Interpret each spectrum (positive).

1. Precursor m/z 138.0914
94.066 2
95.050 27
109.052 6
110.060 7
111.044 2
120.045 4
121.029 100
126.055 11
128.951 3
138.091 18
The ion is C8H12NO+. tR 5.7 min.

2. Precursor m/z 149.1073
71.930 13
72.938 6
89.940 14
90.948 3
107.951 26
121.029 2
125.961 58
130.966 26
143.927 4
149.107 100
Ion formula probably C9H13N2+. A better scan would help confirm this. tR 5.9 min.

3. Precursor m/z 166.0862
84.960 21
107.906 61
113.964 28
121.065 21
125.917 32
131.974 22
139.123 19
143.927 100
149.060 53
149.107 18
Ion formula probably C9H12NO2+. Some main peaks are unassigned, so the spectrum may be mixed. tR 5.9 min.

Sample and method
Mass spectrometer: Q Exactive
This injection: run type: medium control; extract: methanol; medium: YMS
Study: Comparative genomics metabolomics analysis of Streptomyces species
